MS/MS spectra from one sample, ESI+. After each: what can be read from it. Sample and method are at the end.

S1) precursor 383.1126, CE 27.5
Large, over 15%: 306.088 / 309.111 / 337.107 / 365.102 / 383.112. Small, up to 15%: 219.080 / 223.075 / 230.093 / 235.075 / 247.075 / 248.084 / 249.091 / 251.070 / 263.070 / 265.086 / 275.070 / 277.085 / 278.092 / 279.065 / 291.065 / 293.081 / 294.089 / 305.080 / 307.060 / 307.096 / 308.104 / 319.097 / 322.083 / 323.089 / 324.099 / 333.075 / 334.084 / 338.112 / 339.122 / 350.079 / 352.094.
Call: Likely formula C21H18O7 ([M+H]+, ion C21H19O7+).
Peaks: 383.112: precursor | 365.102: C21H17O6+ (loss of H2O) | 352.094: C20H16O6+• | 350.079: C20H14O6+• | 339.122: C20H19O5+ (loss of CO2) | 337.107: C20H17O5+ (loss of CH2O2) | 334.084: C20H14O5+• | 324.099: C19H16O5+• | 319.097: C20H15O4+ (loss of CH2O2 + H2O) | 308.104: C19H16O4+• | 307.060: C18H11O5+ (loss of C3H8O2) | 306.088: C19H14O4+• | 305.080: C19H13O4+ (loss of C2H6O3) | 294.089: C18H14O4+• | 293.081: C18H13O4+ (loss of C3H6O3) | 291.065: C18H11O4+ (loss of C3H8O3) | 279.065: C17H11O4+ (loss of C4H8O3) | 277.085: C18H13O3+ (loss of C3H6O4) | 275.070: C18H11O3+ (loss of C3H8O4) | 265.086: C17H13O3+ (loss of C4H6O4) | 263.070: C17H11O3+ (loss of C4H8O4) | 251.070: C16H11O3+ (loss of C5H8O4) | 249.091: C17H13O2+ (loss of C4H6O5) | 248.084: C17H12O2+• | 247.075: C17H11O2+ (loss of C4H8O5) | 235.075: C16H11O2+ (loss of C5H8O5) | 230.093: C14H14O3+• | 223.075: C15H11O2+ (loss of C6H8O5) | 219.080: C16H11O+ (loss of C5H8O6)

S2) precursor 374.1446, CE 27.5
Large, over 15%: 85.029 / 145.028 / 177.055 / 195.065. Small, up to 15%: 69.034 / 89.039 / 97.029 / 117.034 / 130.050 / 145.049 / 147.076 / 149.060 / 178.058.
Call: [M+NH4]+ of C16H20O9; a weak lead is COc1cc(C=CC(=O)O)ccc1OC1OC(CO)C(O)C(O)C1O or something close to it.
Ranked candidates for C16H20O9 [M+NH4]+: COc1cc(C=CC(=O)O)ccc1OC1OC(CO)C(O)C(O)C1O 61% | Feruloyl Hexoside, COc1cc(C=CC(=O)OC2OC(CO)C(O)C(O)C2O)ccc1O 12% | none of these 27%
Peaks: 195.065: C10H11O4+ (loss of C6H13NO5) | 177.055: C10H9O3+ (loss of C6H15NO6) | 149.060: C9H9O2+ | 145.028: C9H5O2+ | 117.034: C8H5O+ | 97.029: C5H5O2+ | 85.029: C4H5O2+ | 69.034: C4H5O+

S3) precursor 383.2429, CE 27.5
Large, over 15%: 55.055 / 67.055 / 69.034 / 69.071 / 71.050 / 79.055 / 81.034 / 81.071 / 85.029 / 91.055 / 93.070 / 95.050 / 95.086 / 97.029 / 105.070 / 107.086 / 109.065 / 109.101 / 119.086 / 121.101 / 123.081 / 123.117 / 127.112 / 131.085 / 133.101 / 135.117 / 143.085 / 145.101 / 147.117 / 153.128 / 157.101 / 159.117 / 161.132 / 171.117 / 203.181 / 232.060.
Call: Likely formula C21H34O6 ([M+H]+, ion C21H35O6+).
Peaks: 203.181: C15H23+ (loss of C6H12O6) | 171.117: C13H15+ | 161.132: C12H17+ | 159.117: C12H15+ | 157.101: C12H13+ | 153.128: C10H17O+ | 147.117: C11H15+ | 145.101: C11H13+ | 143.085: C11H11+ | 135.117: C10H15+ | 133.101: C10H13+ | 131.085: C10H11+ | 127.112: C8H15O+ | 123.117: C9H15+ | 123.081: C8H11O+ | 121.101: C9H13+ | 119.086: C9H11+ | 109.101: C8H13+ | 109.065: C7H9O+ | 107.086: C8H11+ | 105.070: C8H9+ | 97.029: C5H5O2+ | 95.086: C7H11+ | 95.050: C6H7O+ | 93.070: C7H9+ | 91.055: C7H7+ | 85.029: C4H5O2+ | 81.071: C6H9+ | 81.034: C5H5O+ | 79.055: C6H7+ | 71.050: C4H7O+ | 69.071: C5H9+ | 69.034: C4H5O+ | 67.055: C5H7+ | 55.055: C4H7+

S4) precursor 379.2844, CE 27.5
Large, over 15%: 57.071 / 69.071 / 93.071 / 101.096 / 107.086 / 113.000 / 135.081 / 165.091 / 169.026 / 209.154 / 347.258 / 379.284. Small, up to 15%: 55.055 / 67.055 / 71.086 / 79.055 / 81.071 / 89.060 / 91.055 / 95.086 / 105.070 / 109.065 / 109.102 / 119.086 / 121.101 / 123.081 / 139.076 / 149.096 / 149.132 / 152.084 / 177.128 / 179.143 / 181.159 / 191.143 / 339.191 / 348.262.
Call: Likely formula C23H38O4 ([M+H]+, ion C23H39O4+).
Peaks: 379.284: precursor | 347.258: C22H35O3+ (loss of CH4O) | 209.154: C13H21O2+ (loss of C10H18O2) | 191.143: C13H19O+ (loss of C10H20O3) | 181.159: C12H21O+ (loss of C11H18O3) | 179.143: C12H19O+ | 177.128: C12H17O+ | 165.091: C10H13O2+ | 149.132: C11H17+ | 149.096: C10H13O+ | 139.076: C8H11O2+ | 135.081: C9H11O+ | 123.081: C8H11O+ | 121.101: C9H13+ | 119.086: C9H11+ | 109.102: C8H13+ | 109.065: C7H9O+ | 107.086: C8H11+ | 105.070: C8H9+ | 101.096: C6H13O+ | 95.086: C7H11+ | 93.071: C7H9+ | 91.055: C7H7+ | 81.071: C6H9+ | 79.055: C6H7+ | 71.086: C5H11+ | 69.071: C5H9+ | 67.055: C5H7+ | 57.071: C4H9+ | 55.055: C4H7+

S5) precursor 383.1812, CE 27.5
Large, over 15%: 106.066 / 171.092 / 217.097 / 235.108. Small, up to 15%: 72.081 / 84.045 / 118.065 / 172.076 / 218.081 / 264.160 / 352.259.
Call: Formula candidates: C18H27N2O7+ (78% of fragment height). Under C18H27N2O7+: fragment formulas: 264.160 C15H22NO3+, 235.108 C12H15N2O3+, 218.081 C12H12NO3+, 217.097 C12H13N2O2+, 171.092 C11H11N2+, 106.066 C7H8N+, 84.045 C4H6NO+, 72.081 C4H10N+. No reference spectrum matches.

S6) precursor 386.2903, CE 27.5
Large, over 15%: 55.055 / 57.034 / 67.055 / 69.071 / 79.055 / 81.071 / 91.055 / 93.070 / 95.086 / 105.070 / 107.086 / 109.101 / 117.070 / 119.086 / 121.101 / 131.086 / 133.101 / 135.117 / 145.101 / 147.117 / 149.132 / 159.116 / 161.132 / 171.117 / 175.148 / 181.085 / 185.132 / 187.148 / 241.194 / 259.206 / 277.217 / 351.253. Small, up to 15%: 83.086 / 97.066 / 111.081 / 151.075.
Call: A weak lead: MG 18:3;O, C21H36O5, [M+NH4]+.
Peaks: 351.253: C21H35O4+ (loss of H2O + NH3) | 277.217: C18H29O2+ (loss of C3H11NO3) | 259.206: C18H27O+ (loss of C3H13NO4) | 187.148: C14H19+ (loss of C7H21NO5) | 185.132: C14H17+ | 181.085: C10H13O3+ | 175.148: C13H19+ | 171.117: C13H15+ | 161.132: C12H17+ | 159.116: C12H15+ | 151.075: C9H11O2+ | 149.132: C11H17+ | 147.117: C11H15+ | 145.101: C11H13+ | 135.117: C10H15+ | 133.101: C10H13+ | 131.086: C10H11+ | 121.101: C9H13+ | 119.086: C9H11+ | 117.070: C9H9+ | 111.081: C7H11O+ | 109.101: C8H13+ | 107.086: C8H11+ | 105.070: C8H9+ | 97.066: C6H9O+ | 95.086: C7H11+ | 93.070: C7H9+ | 91.055: C7H7+ | 83.086: C6H11+ | 81.071: C6H9+ | 79.055: C6H7+ | 69.071: C5H9+ | 67.055: C5H7+ | 57.034: C3H5O+ | 55.055: C4H7+

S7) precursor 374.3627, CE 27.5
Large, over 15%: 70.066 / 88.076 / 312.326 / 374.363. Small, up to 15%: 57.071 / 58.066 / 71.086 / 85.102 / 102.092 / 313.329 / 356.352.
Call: [M+H]+ of C22H47NO3; a weak lead is 2-[hexadecyl-[2-(2-hydroxyethoxy)ethyl]amino]ethanol, CCCCCCCCCCCCCCCCN(CCO)CCOCCO or something close to it.
Ranked candidates for C22H47NO3 [M+H]+: 2-[hexadecyl-[2-(2-hydroxyethoxy)ethyl]amino]ethanol, CCCCCCCCCCCCCCCCN(CCO)CCOCCO 61% | none of these 39%
Peaks: 374.363: precursor | 356.352: C22H46NO2+ (loss of H2O) | 312.326: C20H42NO+ (loss of C2H6O2) | 102.092: C5H12NO+ | 88.076: C4H10NO+ | 71.086: C5H11+ | 70.066: C4H8N+ | 58.066: C3H8N+ | 57.071: C4H9+

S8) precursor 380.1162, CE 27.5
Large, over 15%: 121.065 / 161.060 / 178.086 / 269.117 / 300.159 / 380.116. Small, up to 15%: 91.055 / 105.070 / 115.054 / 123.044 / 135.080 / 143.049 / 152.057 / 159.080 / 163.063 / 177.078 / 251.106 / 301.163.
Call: Likely formula C18H21NO6S ([M+H]+, ion C18H22NO6S+).
Peaks: 380.116: precursor | 300.159: C18H22NO3+ (loss of SO3) | 269.117: C17H17O3+ (loss of CH5NO3S) | 178.086: C10H12NO2+ | 161.060: C10H9O2+ | 159.080: C11H11O+ | 143.049: C10H7O+ | 135.080: C9H11O+ | 123.044: C7H7O2+ | 121.065: C8H9O+ | 115.054: C9H7+

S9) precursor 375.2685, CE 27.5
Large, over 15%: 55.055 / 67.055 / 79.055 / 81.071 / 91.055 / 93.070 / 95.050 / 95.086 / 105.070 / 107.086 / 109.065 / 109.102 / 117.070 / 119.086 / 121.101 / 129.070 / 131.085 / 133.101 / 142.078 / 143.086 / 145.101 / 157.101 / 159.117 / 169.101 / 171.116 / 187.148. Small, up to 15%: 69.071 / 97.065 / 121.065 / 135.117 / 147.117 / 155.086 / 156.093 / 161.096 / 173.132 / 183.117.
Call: Ion formula probably C27H35O+.
Ranked candidates: 3-hydroxy-10'-apo-alpha-carotenal, CC(C=CC=O)=CC=CC=C(C)C=CC=C(C)C=CC1C(C)=CC(O)CC1(C)C as [M+H-H2O]+ 13% | CC(C=CC=O)=CC=CC=C(C)C=CC=C(C)C=CC1C(C)=CC=CC1(C)C as [M+H]+ (in silico) 9% | none of these 78%
Peaks: 187.148: C14H19+ (loss of C13H16O) | 183.117: C14H15+ (loss of C13H20O) | 173.132: C13H17+ | 171.116: C13H15+ | 169.101: C13H13+ | 161.096: C11H13O+ | 159.117: C12H15+ | 157.101: C12H13+ | 156.093: C12H12+• | 155.086: C12H11+ | 147.117: C11H15+ | 145.101: C11H13+ | 143.086: C11H11+ | 142.078: C11H10+• | 135.117: C10H15+ | 133.101: C10H13+ | 131.085: C10H11+ | 129.070: C10H9+ | 121.101: C9H13+ | 121.065: C8H9O+ | 119.086: C9H11+ | 117.070: C9H9+ | 109.102: C8H13+ | 109.065: C7H9O+ | 107.086: C8H11+ | 105.070: C8H9+ | 97.065: C6H9O+ | 95.086: C7H11+ | 95.050: C6H7O+ | 93.070: C7H9+ | 91.055: C7H7+ | 81.071: C6H9+ | 79.055: C6H7+ | 69.071: C5H9+ | 67.055: C5H7+ | 55.055: C4H7+

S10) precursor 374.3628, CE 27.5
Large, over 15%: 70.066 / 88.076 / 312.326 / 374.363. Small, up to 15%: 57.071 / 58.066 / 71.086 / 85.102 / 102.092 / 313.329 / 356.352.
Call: [M+H]+ of C22H47NO3; a weak lead is 2-[hexadecyl-[2-(2-hydroxyethoxy)ethyl]amino]ethanol, CCCCCCCCCCCCCCCCN(CCO)CCOCCO or something close to it.
Ranked candidates for C22H47NO3 [M+H]+: 2-[hexadecyl-[2-(2-hydroxyethoxy)ethyl]amino]ethanol, CCCCCCCCCCCCCCCCN(CCO)CCOCCO 62% | none of these 38%
Peaks: 374.363: precursor | 356.352: C22H46NO2+ (loss of H2O) | 312.326: C20H42NO+ (loss of C2H6O2) | 102.092: C5H12NO+ | 88.076: C4H10NO+ | 71.086: C5H11+ | 70.066: C4H8N+ | 58.066: C3H8N+ | 57.071: C4H9+

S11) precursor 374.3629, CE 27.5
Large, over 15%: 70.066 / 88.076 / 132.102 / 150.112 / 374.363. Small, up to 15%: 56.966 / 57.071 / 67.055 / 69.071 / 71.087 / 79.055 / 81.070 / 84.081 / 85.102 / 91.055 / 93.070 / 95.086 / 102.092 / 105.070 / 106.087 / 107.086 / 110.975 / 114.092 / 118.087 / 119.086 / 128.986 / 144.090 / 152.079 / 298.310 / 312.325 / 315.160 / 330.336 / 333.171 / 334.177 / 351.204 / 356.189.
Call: [M]+ of C22H48NO3; a weak lead is hexadecyl-tris(2-hydroxyethyl)azanium, CCCCCCCCCCCCCCCC[N+](CCO)(CCO)CCO or something close to it.
Ranked candidates for C22H48NO3 [M]+: hexadecyl-tris(2-hydroxyethyl)azanium, CCCCCCCCCCCCCCCC[N+](CCO)(CCO)CCO 55% | none of these 45%
Peaks: 374.363: precursor | 298.310: C19H40NO+ (loss of C3H8O2) | 150.112: C6H16NO3+ | 132.102: C6H14NO2+ | 119.086: C9H11+ | 118.087: C5H12NO2+ | 114.092: C6H12NO+ | 107.086: C8H11+ | 106.087: C4H12NO2+ | 105.070: C8H9+ | 102.092: C5H12NO+ | 95.086: C7H11+ | 93.070: C7H9+ | 91.055: C7H7+ | 88.076: C4H10NO+ | 85.102: C6H13+ | 84.081: C5H10N+ | 81.070: C6H9+ | 71.087: C5H11+ | 70.066: C4H8N+ | 69.071: C5H9+ | 67.055: C5H7+ | 57.071: C4H9+

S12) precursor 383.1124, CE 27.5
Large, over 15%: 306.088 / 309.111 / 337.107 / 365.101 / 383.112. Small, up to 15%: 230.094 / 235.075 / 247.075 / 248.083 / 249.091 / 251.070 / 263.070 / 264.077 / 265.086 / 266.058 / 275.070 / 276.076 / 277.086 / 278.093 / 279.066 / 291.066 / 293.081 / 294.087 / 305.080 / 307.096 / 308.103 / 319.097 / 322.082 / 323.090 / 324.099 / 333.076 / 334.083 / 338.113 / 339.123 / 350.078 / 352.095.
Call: Likely formula C21H18O7 ([M+H]+, ion C21H19O7+).
Peaks: 383.112: precursor | 365.101: C21H17O6+ (loss of H2O) | 352.095: C20H16O6+• | 339.123: C20H19O5+ (loss of CO2) | 337.107: C20H17O5+ (loss of CH2O2) | 334.083: C20H14O5+• | 333.076: C20H13O5+ (loss of CH6O2) | 324.099: C19H16O5+• | 319.097: C20H15O4+ (loss of CH2O2 + H2O) | 306.088: C19H14O4+• | 305.080: C19H13O4+ (loss of C2H6O3) | 293.081: C18H13O4+ (loss of C3H6O3) | 291.066: C18H11O4+ (loss of C3H8O3) | 279.066: C17H11O4+ (loss of C4H8O3) | 278.093: C18H14O3+• | 277.086: C18H13O3+ (loss of C3H6O4) | 275.070: C18H11O3+ (loss of C3H8O4) | 266.058: C16H10O4+• | 265.086: C17H13O3+ (loss of C4H6O4) | 263.070: C17H11O3+ (loss of C4H8O4) | 251.070: C16H11O3+ (loss of C5H8O4) | 249.091: C17H13O2+ (loss of C4H6O5) | 248.083: C17H12O2+• | 247.075: C17H11O2+ (loss of C4H8O5) | 235.075: C16H11O2+ (loss of C5H8O5) | 230.094: C14H14O3+•

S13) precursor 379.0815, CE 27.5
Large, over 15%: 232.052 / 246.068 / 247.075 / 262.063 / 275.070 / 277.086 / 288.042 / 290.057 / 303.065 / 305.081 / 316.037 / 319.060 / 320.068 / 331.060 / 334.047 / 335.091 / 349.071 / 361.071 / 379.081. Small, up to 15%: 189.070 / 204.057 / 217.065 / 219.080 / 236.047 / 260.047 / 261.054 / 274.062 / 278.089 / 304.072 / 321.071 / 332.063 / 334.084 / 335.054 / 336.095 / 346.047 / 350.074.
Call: [M+H]+ of C21H14O7; a weak lead is Justicidin D, COc1c2c(c(-c3ccc4c(c3)OCO4)c3cc4c(cc13)OCO4)COC2=O or something close to it.
Peaks: 379.081: precursor | 361.071: C21H13O6+ (loss of H2O) | 349.071: C20H13O6+ (loss of CH2O) | 335.091: C20H15O5+ (loss of CO2) | 335.054: C19H11O6+ (loss of C2H4O) | 334.047: C19H10O6+• | 331.060: C20H11O5+ (loss of CH4O2) | 320.068: C19H12O5+• | 319.060: C19H11O5+ (loss of C2H4O2) | 305.081: C19H13O4+ (loss of C2H2O3) | 303.065: C19H11O4+ (loss of C2H4O3) | 290.057: C18H10O4+• | 277.086: C18H13O3+ (loss of C3H2O4) | 275.070: C18H11O3+ (loss of C3H4O4) | 262.063: C17H10O3+• | 261.054: C17H9O3+ (loss of C4H6O4) | 247.075: C17H11O2+ (loss of C4H4O5) | 246.068: C17H10O2+• | 219.080: C16H11O+ (loss of C5H4O6) | 217.065: C16H9O+ (loss of C5H6O6) | 189.070: C15H9+ (loss of C6H6O7)

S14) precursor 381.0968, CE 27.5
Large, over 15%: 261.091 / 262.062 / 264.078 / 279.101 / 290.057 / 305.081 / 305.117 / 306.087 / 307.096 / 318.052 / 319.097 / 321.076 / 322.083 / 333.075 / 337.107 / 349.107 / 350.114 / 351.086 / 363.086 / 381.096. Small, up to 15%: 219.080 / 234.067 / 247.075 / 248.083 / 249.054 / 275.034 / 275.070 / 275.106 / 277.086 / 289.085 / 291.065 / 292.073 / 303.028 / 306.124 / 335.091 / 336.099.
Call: Ion formula C21H17O7+; adduct and structure open.
Peaks: 381.096: precursor | 363.086: C21H15O6+ (loss of H2O) | 337.107: C20H17O5+ (loss of CO2) | 333.075: C20H13O5+ (loss of CH4O2) | 322.083: C19H14O5+• | 321.076: C19H13O5+ (loss of C2H4O2) | 319.097: C20H15O4+ (loss of CH2O3) | 305.081: C19H13O4+ (loss of C2H4O3) | 292.073: C18H12O4+• | 291.065: C18H11O4+ (loss of C3H6O3) | 290.057: C18H10O4+• | 289.085: C19H13O3+ (loss of C2H4O4) | 279.101: C18H15O3+ (loss of C3H2O4) | 277.086: C18H13O3+ (loss of C3H4O4) | 275.106: C19H15O2+ (loss of C2H2O5) | 275.070: C18H11O3+ (loss of C3H6O4) | 264.078: C17H12O3+• | 262.062: C17H10O3+• | 261.091: C18H13O2+ (loss of C3H4O5) | 249.054: C16H9O3+ (loss of C5H8O4) | 248.083: C17H12O2+• | 247.075: C17H11O2+ (loss of C4H6O5) | 219.080: C16H11O+ (loss of C5H6O6)

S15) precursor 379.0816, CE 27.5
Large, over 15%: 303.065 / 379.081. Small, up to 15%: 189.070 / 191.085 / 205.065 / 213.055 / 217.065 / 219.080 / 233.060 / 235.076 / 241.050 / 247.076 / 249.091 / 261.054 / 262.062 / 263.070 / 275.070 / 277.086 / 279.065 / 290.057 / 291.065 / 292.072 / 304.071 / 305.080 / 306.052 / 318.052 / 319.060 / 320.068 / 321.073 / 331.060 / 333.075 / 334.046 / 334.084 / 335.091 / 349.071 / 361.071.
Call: [M+H]+ of C21H14O7; a weak lead is Justicidin D, COc1c2c(c(-c3ccc4c(c3)OCO4)c3cc4c(cc13)OCO4)COC2=O or something close to it.
Ranked candidates for C21H14O7 [M+H]+: Justicidin D, COc1c2c(c(-c3ccc4c(c3)OCO4)c3cc4c(cc13)OCO4)COC2=O 28% | Justicidin F, COc1c2c(c(-c3ccc4c(c3)OCO4)c3cc4c(cc13)OCO4)C(=O)OC2 10% | Koelreuterin 1, COc1cc(-c2c3c(cc4cc5c(cc24)OCO5)COC3=O)cc2c1OCO2 9% | COc1cc2cc3c(c(-c4ccc5c(c4)OCO5)c2cc1OC)C(=O)OC3=O 4% | none of these 49%
Peaks: 379.081: precursor | 361.071: C21H13O6+ (loss of H2O) | 349.071: C20H13O6+ (loss of CH2O) | 334.084: C20H14O5+• | 331.060: C20H11O5+ (loss of CH4O2) | 320.068: C19H12O5+• | 319.060: C19H11O5+ (loss of C2H4O2) | 318.052: C19H10O5+• | 306.052: C18H10O5+• | 303.065: C19H11O4+ (loss of C2H4O3) | 291.065: C18H11O4+ (loss of C3H4O3) | 290.057: C18H10O4+• | 279.065: C17H11O4+ (loss of C4H4O3) | 277.086: C18H13O3+ (loss of C3H2O4) | 275.070: C18H11O3+ (loss of C3H4O4) | 263.070: C17H11O3+ (loss of C4H4O4) | 262.062: C17H10O3+• | 261.054: C17H9O3+ (loss of C4H6O4) | 249.091: C17H13O2+ (loss of C4H2O5) | 247.076: C17H11O2+ (loss of C4H4O5) | 241.050: C14H9O4+ (loss of C7H6O3) | 235.076: C16H11O2+ (loss of C5H4O5) | 233.060: C16H9O2+ (loss of C5H6O5) | 219.080: C16H11O+ (loss of C5H4O6) | 217.065: C16H9O+ (loss of C5H6O6) | 213.055: C13H9O3+ (loss of C8H6O4) | 205.065: C15H9O+ (loss of C6H6O6) | 191.085: C15H11+ (loss of C6H4O7) | 189.070: C15H9+ (loss of C6H6O7)

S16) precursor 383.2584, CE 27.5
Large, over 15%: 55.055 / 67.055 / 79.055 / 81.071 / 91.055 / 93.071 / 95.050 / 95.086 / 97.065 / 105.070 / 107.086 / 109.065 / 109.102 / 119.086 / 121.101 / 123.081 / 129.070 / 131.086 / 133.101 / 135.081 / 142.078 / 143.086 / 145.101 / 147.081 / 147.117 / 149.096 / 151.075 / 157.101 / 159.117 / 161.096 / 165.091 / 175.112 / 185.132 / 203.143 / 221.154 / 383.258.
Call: Likely formula C25H34O3 ([M+H]+, ion C25H35O3+).
Ranked candidates for C25H34O3 [M+H]+: 5,6-epoxy-3-hydroxy-5,6-dihydro-12'-apo-beta-caroten-12'-al, CC(C=O)=CC=CC=C(C)C=CC=C(C)C=CC12OC1(C)CC(O)CC2(C)C 25% | CC(C=O)=CC=CC=C(C)C=CC=C(C)C=C=C1C(C)(C)CC(O)CC1(C)O 4% | CC(C=CC=C(C)C=CC1=C(C)C(=O)C(O)CC1(C)C)=CC=CC=C(C)CO (in silico) 3% | none of these 68%
Peaks: 383.258: precursor | 221.154: C14H21O2+ (loss of C11H14O) | 203.143: C14H19O+ (loss of C11H16O2) | 185.132: C14H17+ (loss of C11H18O3) | 175.112: C12H15O+ | 165.091: C10H13O2+ | 161.096: C11H13O+ | 159.117: C12H15+ | 157.101: C12H13+ | 151.075: C9H11O2+ | 149.096: C10H13O+ | 147.117: C11H15+ | 147.081: C10H11O+ | 145.101: C11H13+ | 143.086: C11H11+ | 142.078: C11H10+• | 135.081: C9H11O+ | 133.101: C10H13+ | 131.086: C10H11+ | 129.070: C10H9+ | 123.081: C8H11O+ | 121.101: C9H13+ | 119.086: C9H11+ | 109.102: C8H13+ | 109.065: C7H9O+ | 107.086: C8H11+ | 105.070: C8H9+ | 97.065: C6H9O+ | 95.086: C7H11+ | 95.050: C6H7O+ | 93.071: C7H9+ | 91.055: C7H7+ | 81.071: C6H9+ | 79.055: C6H7+ | 67.055: C5H7+ | 55.055: C4H7+

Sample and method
Source given for the study: Rostellularia procumbens
MS platform: Q Exactive
Dataset: Reference metabolome of Rostellularia procumbens, several tissues, redundant spectra removed
